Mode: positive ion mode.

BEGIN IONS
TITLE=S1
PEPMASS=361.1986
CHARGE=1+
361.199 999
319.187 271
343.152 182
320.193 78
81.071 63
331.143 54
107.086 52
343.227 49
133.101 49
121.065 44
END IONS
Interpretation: Best ion formula, uncertain: C19H30NaO5+. A better scan would help confirm this. Retention 3.8 min.

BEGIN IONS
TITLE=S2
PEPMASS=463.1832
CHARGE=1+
463.183 999 precursor
81.070 97 C6H9+
121.102 96 C9H13+
427.285 81
294.061 75 C14H11N2NaO4+•
75.027 69
83.050 66 C5H7O+
394.193 65
108.048 60
93.873 48
END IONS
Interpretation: Best ion formula, uncertain: C24H28N2NaO6+. A better scan would help confirm this. Confidence 0.73. Retention 3.8 min.

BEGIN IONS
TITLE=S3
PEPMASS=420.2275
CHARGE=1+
295.144 999 C18H19N2O2+ (C7H11NO lost)
420.229 136 precursor
296.147 100
126.092 95 C7H12NO+
83.086 84 C6H11+
END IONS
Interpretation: Ion C25H30N3O3+, likely [M+H]+ of C25H29N3O3; structure open. Confidence 0.70. Retention 3.8 min.

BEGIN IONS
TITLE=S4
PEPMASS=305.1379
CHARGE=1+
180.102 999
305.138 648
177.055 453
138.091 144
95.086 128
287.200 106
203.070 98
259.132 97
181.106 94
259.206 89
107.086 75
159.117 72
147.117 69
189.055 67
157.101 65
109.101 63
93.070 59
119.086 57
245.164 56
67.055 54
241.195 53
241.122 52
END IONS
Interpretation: The ion is C17H21O5+. A better scan would help confirm this. Retention 3.8 min.

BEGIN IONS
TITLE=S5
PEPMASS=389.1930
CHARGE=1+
389.193 999 precursor
371.185 208 C20H28NaO5+ (H2O lost)
104.071 170
371.257 136
353.248 127
159.117 56 C12H15+
107.086 55 C8H11+
93.070 50 C7H9+
95.086 49 C7H11+
173.132 43 C13H17+
145.101 42 C11H13+
335.236 42
157.101 39 C12H13+
81.070 39 C6H9+
133.101 39 C10H13+
204.160 38
121.102 36 C9H13+
109.101 34 C8H13+
183.117 32 C14H15+
86.061 32
256.983 31
271.840 31
END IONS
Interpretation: Ion C20H30NaO6+, likely [M+Na]+ of C20H30O6; structure open. Confidence 0.87. Retention 3.8 min.

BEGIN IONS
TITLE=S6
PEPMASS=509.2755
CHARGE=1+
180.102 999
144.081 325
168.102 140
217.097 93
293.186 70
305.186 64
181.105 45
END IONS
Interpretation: Small ions: 144.081 C10H10N+. Candidate ion formulas, none certain: C28H37N4O5+, score 0.36. Retention 3.9 min.

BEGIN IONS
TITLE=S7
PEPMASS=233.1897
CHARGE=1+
215.180 999 C16H23+ (H2O lost)
189.091 706
215.107 537
233.190 406 precursor
81.070 360 C6H9+ (C10H16O lost)
137.060 358
133.101 273 C10H13+ (C6H12O lost)
175.112 249 C12H15O+ (C4H10 lost)
159.117 243 C12H15+ (C4H10O lost)
97.065 211 C6H9O+ (C10H16 lost)
147.117 178 C11H15+ (C5H10O lost)
145.101 175 C11H13+ (C5H12O lost)
173.132 159 C13H17+ (C3H8O lost)
105.071 148 C8H9+ (C8H16O lost)
191.107 131
109.065 116 C7H9O+ (C9H16 lost)
95.086 107 C7H11+ (C9H14O lost)
177.091 95
187.149 94 C14H19+ (C2H6O lost)
216.183 94
135.117 91 C10H15+ (C6H10O lost)
109.102 86 C8H13+ (C8H12O lost)
END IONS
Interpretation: Best ion formula, uncertain: C16H25O+. Confidence 0.88. Retention 3.9 min.

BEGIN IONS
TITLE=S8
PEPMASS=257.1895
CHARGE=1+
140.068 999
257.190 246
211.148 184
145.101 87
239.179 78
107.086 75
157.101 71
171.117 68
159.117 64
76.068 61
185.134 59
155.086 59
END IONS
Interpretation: Best ion formula, uncertain: C18H25O+. Much of the strong signal is not assigned to this ion. Retention 3.9 min.

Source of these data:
Source: Rattus norvegicus
Instrument: Q Exactive
Preparation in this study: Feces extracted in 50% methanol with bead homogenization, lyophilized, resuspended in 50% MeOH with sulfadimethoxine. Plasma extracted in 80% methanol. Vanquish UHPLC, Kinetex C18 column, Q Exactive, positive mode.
Run details: treatment: prebiotic diet (GOS and polydextrose); method: C18 reverse phase, positive mode, Q Exactive; time: time point 2; strain: Sprague Dawley; extract: methanol-water methanol-water (1:1); material: feces; latitude and longitude as deposited: 42.06 N, 87.67 W
Dataset: ONR Primary - Stool and Plasma
MassIVE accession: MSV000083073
